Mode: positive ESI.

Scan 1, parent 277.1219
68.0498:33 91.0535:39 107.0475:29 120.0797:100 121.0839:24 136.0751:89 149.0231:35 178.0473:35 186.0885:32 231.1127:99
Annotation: Tentative composition C14H17N2O4+. Class: Carboxylic acids and derivatives. RT = 74 s.
Peaks: 68.0498: C4H6N+; 91.0535: C7H7+; 120.0797: C8H10N+; 136.0751: C8H10NO+; 149.0231: C8H5O3+; 231.1127: C13H15N2O2+ (loss of CH2O2)

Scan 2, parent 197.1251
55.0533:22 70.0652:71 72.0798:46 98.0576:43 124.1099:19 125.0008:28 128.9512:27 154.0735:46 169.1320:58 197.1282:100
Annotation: Fragments with one fitting formula: 72.0798 C4H10N+, 70.0652 C4H8N+, 55.0533 C4H7+. Commonly read as 70.0652 (proline immonium), though other structures fit. No confident formula. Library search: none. RT = 29 s

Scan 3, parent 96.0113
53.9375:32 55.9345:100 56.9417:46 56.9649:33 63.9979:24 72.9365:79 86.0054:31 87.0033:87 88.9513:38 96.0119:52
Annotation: Reads as inorganic or metal-containing ion. RT = 43 s

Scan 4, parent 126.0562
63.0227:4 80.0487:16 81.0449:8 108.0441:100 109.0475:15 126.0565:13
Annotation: Tentative composition C6H8NO2+. The call may need more than this one scan. RT = 53 s.
Peaks: 63.0227: C5H3+ (loss of CH5NO2); 80.0487: C5H6N+ (loss of CH2O2); 108.0441: C6H6NO+ (loss of H2O)
Candidates for C6H7NO2 [M+H]+, with the chance of each: 4-iminocyclohexa-1,5-diene-1,3-diol, N=C1C=CC(O)=CC1O 9%; 4-Aminocatechol, Nc1ccc(O)c(O)c1 8%; 2-aminobenzene-1,3-diol, Nc1c(O)cccc1O 5%; 3-aminobenzene-1,2-diol, Nc1cccc(O)c1O 4%; aminohydroquinone, Nc1cc(O)ccc1O 3%; none of these 71%

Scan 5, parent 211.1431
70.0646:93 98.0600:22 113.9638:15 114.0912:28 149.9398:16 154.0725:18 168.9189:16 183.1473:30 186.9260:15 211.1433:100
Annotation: Fragments with one fitting formula: 70.0646 C4H8N+. Commonly read as 70.0646 (proline immonium), though other structures fit. No confident formula. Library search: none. RT = 13 s

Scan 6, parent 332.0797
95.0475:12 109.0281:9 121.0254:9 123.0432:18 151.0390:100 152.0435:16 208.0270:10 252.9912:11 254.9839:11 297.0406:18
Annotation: Tentative composition C16H14NO7+. RT = 77 s.
Peaks: 109.0281: C6H5O2+; 123.0432: C7H7O2+; 151.0390: C8H7O3+; 297.0406: C16H9O6+ (loss of H2O + NH3)

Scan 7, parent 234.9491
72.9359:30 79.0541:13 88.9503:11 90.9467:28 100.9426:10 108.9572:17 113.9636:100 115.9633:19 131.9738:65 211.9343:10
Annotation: No confident formula. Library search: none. RT = 45 s

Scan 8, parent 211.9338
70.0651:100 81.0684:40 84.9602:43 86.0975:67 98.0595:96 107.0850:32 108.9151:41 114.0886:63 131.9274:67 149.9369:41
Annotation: No confident formula. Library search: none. RT = 46 s

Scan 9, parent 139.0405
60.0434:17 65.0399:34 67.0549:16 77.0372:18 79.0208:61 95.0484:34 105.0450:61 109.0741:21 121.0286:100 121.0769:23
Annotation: Ion formula C7H7O3+; adduct and structure open. Much of the strong signal is not assigned to this ion. RT = 85 s

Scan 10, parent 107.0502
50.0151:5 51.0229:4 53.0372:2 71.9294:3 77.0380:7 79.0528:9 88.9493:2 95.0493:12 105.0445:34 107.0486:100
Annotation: Ion formula C7H7O+; adduct and structure open. Possibly formed in the source. RT = 81 s

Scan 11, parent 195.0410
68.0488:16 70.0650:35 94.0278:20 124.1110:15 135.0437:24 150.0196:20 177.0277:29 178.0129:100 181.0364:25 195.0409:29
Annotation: Tentative composition C8H7N2O4+. RT = 71 s

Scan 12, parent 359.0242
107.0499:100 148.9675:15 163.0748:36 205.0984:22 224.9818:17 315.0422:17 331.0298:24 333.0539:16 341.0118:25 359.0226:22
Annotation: Fragments with one fitting formula: 107.0499 C7H7O+. No confident formula. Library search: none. RT = 83 s

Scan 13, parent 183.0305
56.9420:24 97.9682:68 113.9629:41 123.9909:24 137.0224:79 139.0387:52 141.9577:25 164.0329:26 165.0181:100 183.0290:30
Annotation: C8H7O5+; most likely C8H6O5 as [M+H]+. No structure assigned. RT = 67 s

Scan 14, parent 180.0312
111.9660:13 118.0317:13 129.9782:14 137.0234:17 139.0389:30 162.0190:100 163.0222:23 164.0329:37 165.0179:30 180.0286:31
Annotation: C8H6NO4+; most likely C8H5NO4 as [M+H]+. No structure assigned. RT = 74 s

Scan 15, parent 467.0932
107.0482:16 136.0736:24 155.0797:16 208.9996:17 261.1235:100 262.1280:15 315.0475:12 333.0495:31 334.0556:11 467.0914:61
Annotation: No confident formula. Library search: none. RT = 86 s

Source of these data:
Species: Stachybotrys
Acquired on: Xevo G2 Q-Tof
Data set: Stachybotrys at
